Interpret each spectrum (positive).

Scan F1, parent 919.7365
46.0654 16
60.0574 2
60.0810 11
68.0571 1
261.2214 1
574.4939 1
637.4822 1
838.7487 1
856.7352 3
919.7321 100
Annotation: Small ions: 60.0810 C3H10N+, 46.0654 C2H8N+. No confident formula. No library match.

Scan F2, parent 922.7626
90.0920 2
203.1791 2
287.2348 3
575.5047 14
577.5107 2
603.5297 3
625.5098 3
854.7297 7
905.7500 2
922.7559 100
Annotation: No confident formula. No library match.

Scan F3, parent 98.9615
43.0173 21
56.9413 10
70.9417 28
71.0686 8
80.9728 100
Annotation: Likely inorganic or metal-containing ion. (p = 0.80).

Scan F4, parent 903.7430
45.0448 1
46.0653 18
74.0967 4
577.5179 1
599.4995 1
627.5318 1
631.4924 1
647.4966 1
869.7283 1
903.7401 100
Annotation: The ion is C57H100NaO6+. This ion alone may not settle the call.

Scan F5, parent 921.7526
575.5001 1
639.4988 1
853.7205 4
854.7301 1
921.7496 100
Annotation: Best ion formula, uncertain: C57H102NaO7+.
Peaks:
- 639.4988: C41H67O5+
- 853.7205: C53H98NaO6+
- 921.7496: C57H102NaO7+ (precursor)

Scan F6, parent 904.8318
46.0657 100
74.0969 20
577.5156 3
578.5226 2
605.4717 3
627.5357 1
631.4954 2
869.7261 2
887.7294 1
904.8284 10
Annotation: Small ions: 74.0969 C4H12N+, 46.0657 C2H8N+. No confident formula. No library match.

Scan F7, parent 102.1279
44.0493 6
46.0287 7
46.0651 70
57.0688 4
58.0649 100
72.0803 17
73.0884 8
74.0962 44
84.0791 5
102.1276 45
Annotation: [M+H]+ of C6H15N, probably Triethylamine, CCN(CC)CC. Likely class: Organonitrogen compounds. (p = 0.79).
Structure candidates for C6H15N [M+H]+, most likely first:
- Triethylamine, CCN(CC)CC: 0.79
- not listed: 0.21
Peaks:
- 44.0493: C2H6N+
- 46.0651: C2H8N+
- 57.0688: C4H9+
- 58.0649: C3H8N+
- 72.0803: C4H10N+
- 74.0962: C4H12N+
- 102.1276: C6H16N+ (precursor)

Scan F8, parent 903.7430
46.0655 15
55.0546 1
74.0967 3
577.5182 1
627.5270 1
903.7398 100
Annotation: The ion is C57H100NaO6+. This ion alone may not settle the call.

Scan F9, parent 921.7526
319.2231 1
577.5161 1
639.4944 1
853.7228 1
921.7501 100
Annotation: Best ion formula, uncertain: C57H102NaO7+.
Peaks:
- 319.2231: C18H32NaO3+
- 921.7501: C57H102NaO7+ (precursor)

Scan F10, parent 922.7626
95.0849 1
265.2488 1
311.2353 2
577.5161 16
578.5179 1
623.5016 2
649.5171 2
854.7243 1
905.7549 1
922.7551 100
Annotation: Small ions: 95.0849 C7H11+. No confident formula. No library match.

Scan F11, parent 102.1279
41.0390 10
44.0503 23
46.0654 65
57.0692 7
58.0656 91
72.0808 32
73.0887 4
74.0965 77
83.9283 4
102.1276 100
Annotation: [M+H]+ of C6H15N, probably Triethylamine, CCN(CC)CC. Likely class: Organonitrogen compounds. (p = 0.80).
Structure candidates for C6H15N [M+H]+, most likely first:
- Triethylamine, CCN(CC)CC: 0.80
- not listed: 0.20
Peaks:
- 41.0390: C3H5+
- 44.0503: C2H6N+
- 46.0654: C2H8N+
- 57.0692: C4H9+
- 58.0656: C3H8N+
- 72.0808: C4H10N+
- 74.0965: C4H12N+
- 102.1276: C6H16N+ (precursor)

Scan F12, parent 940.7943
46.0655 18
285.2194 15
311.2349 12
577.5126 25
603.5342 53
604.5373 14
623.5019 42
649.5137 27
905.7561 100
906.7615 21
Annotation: Best ion formula, uncertain: C59H106NO7+. (p = 0.59).
Peaks:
- 285.2194: C20H29O+
- 311.2349: C22H31O+
- 603.5342: C39H71O4+
- 623.5019: C41H67O4+
- 905.7561: C59H101O6+

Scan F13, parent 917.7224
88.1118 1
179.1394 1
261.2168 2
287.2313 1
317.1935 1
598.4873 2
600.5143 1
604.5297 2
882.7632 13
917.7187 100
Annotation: Small ions: 88.1118 C5H14N+. No confident formula. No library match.

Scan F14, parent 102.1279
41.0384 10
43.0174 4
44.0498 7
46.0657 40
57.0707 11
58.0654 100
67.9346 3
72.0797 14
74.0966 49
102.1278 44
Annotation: [M+H]+ of C6H15N, probably Triethylamine, CCN(CC)CC. Likely class: Organonitrogen compounds. (p = 0.80).
Structure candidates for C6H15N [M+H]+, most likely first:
- Triethylamine, CCN(CC)CC: 0.80
- not listed: 0.20
Peaks:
- 41.0384: C3H5+
- 44.0498: C2H6N+
- 46.0657: C2H8N+
- 57.0707: C4H9+
- 58.0654: C3H8N+
- 72.0797: C4H10N+
- 74.0966: C4H12N+
- 102.1278: C6H16N+ (precursor)

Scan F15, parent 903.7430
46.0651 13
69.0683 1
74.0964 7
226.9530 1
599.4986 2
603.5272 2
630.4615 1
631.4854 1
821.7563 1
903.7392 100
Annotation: Small ions: 74.0964 C4H12N+, 46.0651 C2H8N+. No confident formula. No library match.

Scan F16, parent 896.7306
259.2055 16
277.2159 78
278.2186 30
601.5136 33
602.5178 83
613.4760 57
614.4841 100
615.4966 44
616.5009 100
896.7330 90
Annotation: No confident formula. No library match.

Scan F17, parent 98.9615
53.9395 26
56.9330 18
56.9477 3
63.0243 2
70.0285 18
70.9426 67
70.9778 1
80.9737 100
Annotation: Likely inorganic or metal-containing ion. (p = 0.80).

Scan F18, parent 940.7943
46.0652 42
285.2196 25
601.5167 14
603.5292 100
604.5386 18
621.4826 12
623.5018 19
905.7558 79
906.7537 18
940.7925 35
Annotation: Best ion formula, uncertain: C59H106NO7+. (p = 0.59).
Peaks:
- 285.2196: C20H29O+
- 601.5167: C39H69O4+
- 604.5386: C39H72O4+•
- 623.5018: C41H67O4+
- 905.7558: C59H101O6+
- 906.7537: C58H100NO6+
- 940.7925: C59H106NO7+ (precursor)

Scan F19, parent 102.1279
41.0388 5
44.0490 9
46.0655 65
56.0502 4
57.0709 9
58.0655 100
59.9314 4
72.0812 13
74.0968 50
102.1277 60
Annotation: [M+H]+ of C6H15N, probably Triethylamine, CCN(CC)CC. Likely class: Organonitrogen compounds. (p = 0.80).
Structure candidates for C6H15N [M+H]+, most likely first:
- Triethylamine, CCN(CC)CC: 0.80
- not listed: 0.20
Peaks:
- 41.0388: C3H5+
- 44.0490: C2H6N+
- 46.0655: C2H8N+
- 58.0655: C3H8N+
- 72.0812: C4H10N+
- 74.0968: C4H12N+
- 102.1277: C6H16N+ (precursor)

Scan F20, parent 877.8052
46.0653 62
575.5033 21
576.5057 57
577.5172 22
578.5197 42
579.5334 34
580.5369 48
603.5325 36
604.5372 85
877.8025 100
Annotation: Small ions: 46.0653 C2H8N+. No confident formula. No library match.

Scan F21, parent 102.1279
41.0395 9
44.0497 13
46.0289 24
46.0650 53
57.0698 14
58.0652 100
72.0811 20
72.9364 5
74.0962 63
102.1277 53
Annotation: [M+H]+ of C6H15N, probably Triethylamine, CCN(CC)CC. Likely class: Organonitrogen compounds. (p = 0.80).
Structure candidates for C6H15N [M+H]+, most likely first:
- Triethylamine, CCN(CC)CC: 0.80
- not listed: 0.20
Peaks:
- 41.0395: C3H5+
- 44.0497: C2H6N+
- 46.0650: C2H8N+
- 57.0698: C4H9+
- 58.0652: C3H8N+
- 72.0811: C4H10N+
- 74.0962: C4H12N+
- 102.1277: C6H16N+ (precursor)

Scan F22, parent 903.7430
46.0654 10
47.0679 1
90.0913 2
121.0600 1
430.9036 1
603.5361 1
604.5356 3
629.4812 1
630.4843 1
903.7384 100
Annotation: Small ions: 90.0913 C4H12NO+, 46.0654 C2H8N+. No confident formula. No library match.

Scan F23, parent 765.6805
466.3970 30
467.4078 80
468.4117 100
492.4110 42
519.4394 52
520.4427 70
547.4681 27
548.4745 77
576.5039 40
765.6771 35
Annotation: No confident formula. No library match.

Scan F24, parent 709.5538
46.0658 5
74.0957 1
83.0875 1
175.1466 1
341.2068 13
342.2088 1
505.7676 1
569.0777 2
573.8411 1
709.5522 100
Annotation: Small ions: 74.0957 C4H12N+, 46.0658 C2H8N+. No confident formula. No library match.

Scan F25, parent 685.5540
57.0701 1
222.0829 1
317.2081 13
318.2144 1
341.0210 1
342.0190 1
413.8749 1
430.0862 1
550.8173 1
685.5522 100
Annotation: Likely the lipid CE 18:3;O (C45H74O3, [M+Na]+). (p = 0.76).
Peaks:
- 57.0701: C4H9+
- 317.2081: C18H30NaO3+
- 685.5522: C45H74NaO3+ (precursor)

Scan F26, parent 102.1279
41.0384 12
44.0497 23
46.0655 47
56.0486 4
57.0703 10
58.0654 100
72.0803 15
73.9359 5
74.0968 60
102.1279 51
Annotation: [M+H]+ of C6H15N, probably Triethylamine, CCN(CC)CC. Likely class: Organonitrogen compounds. (p = 0.80).
Structure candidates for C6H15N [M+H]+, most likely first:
- Triethylamine, CCN(CC)CC: 0.80
- not listed: 0.20
Peaks:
- 41.0384: C3H5+
- 44.0497: C2H6N+
- 46.0655: C2H8N+
- 57.0703: C4H9+
- 58.0654: C3H8N+
- 72.0803: C4H10N+
- 74.0968: C4H12N+
- 102.1279: C6H16N+ (precursor)

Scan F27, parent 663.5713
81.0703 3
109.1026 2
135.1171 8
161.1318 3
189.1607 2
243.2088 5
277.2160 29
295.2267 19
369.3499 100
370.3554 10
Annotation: Likely formula C45H74O3 ([M+H]+, ion C45H75O3+). Likely class: Steroids and steroid derivatives. (p = 0.97).
Structure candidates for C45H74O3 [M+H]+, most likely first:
- CCCCCc1oc(CCCCCCC(=O)OC2CCC3(C)C(=CCC4C3CCC3(C)C(C(C)CCCC(C)C)CCC43)C2)c(C)c1C: 0.14
- not listed: 0.86
Peaks:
- 135.1171: C10H15+
- 277.2160: C18H29O2+
- 295.2267: C18H31O3+
- 369.3499: C27H45+

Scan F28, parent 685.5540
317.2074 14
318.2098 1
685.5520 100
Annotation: Likely the lipid CE 18:3;O (C45H74O3, [M+Na]+). (p = 0.79).
Peaks:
- 317.2074: C18H30NaO3+
- 685.5520: C45H74NaO3+ (precursor)

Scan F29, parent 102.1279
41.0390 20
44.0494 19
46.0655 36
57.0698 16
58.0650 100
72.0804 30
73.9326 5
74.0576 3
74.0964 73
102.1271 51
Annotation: [M+H]+ of C6H15N, probably Triethylamine, CCN(CC)CC. Likely class: Organonitrogen compounds. (p = 0.80).
Structure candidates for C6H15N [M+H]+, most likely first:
- Triethylamine, CCN(CC)CC: 0.80
- not listed: 0.20
Peaks:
- 41.0390: C3H5+
- 44.0494: C2H6N+
- 46.0655: C2H8N+
- 57.0698: C4H9+
- 58.0650: C3H8N+
- 72.0804: C4H10N+
- 74.0964: C4H12N+
- 102.1271: C6H16N+ (precursor)

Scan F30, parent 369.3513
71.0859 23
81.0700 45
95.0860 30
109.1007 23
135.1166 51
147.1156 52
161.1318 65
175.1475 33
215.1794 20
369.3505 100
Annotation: Tentatively 5-beta-cholestan-3-beta,6-beta-diol, CC(C)CCCC(C)C1CCC2C3CC(O)C4CC(O)CCC4(C)C3CCC12C or a related isomer (C27H48O2, [M+H-2H2O]+). Likely class: Steroids and steroid derivatives. (p = 0.67).
Structure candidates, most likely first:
- Cholesterol, CC(C)CCCC(C)C1CCC2C3CC=C4CC(O)CCC4(C)C3CCC12C as [M+H-H2O]+: 0.30
- 5-beta-cholestan-3-beta,6-beta-diol, CC(C)CCCC(C)C1CCC2C3CC(O)C4CC(O)CCC4(C)C3CCC12C as [M+H-2H2O]+: 0.05
- not listed: 0.65
Peaks:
- 71.0859: C5H11+
- 81.0700: C6H9+
- 95.0860: C7H11+
- 109.1007: C8H13+
- 135.1166: C10H15+
- 147.1156: C11H15+
- 161.1318: C12H17+
- 175.1475: C13H19+
- 215.1794: C16H23+
- 369.3505: C27H45+ (precursor)

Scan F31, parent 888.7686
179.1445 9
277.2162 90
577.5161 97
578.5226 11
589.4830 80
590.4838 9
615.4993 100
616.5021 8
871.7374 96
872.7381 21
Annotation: Likely formula C55H98O7 ([M+NH4]+, ion C55H102NO7+). Likely class: Glycerolipids. (p = 0.97).
Peaks:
- 277.2162: C18H29O2+
- 577.5161: C37H69O4+
- 589.4830: C37H65O5+
- 615.4993: C39H67O5+
- 871.7374: C55H99O7+

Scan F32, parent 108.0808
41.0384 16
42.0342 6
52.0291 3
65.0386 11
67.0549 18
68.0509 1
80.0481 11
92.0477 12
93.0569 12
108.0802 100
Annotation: Best ion formula, uncertain: C7H10N+. The call may need more than this one scan. (p = 0.84).
Peaks:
- 41.0384: C3H5+
- 42.0342: C2H4N+
- 65.0386: C5H5+
- 67.0549: C5H7+
- 93.0569: C6H7N+•
- 108.0802: C7H10N+ (precursor)

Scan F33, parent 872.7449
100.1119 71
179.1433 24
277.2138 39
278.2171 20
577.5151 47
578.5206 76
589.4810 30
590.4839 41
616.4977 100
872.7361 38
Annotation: Small ions: 100.1119 C6H14N+. No confident formula. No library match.

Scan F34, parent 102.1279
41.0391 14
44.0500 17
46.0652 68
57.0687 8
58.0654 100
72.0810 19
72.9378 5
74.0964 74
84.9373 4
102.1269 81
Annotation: [M+H]+ of C6H15N, probably Triethylamine, CCN(CC)CC. Likely class: Organonitrogen compounds. (p = 0.80).
Structure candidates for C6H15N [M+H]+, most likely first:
- Triethylamine, CCN(CC)CC: 0.80
- not listed: 0.20
Peaks:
- 41.0391: C3H5+
- 44.0500: C2H6N+
- 46.0652: C2H8N+
- 58.0654: C3H8N+
- 72.0810: C4H10N+
- 74.0964: C4H12N+
- 102.1269: C6H16N+ (precursor)

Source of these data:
Sample origin: Homo sapiens
MS platform: 6545 Q-TOF LC/MS
Data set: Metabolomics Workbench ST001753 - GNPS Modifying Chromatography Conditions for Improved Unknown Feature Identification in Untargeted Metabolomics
Keywords: GNPS
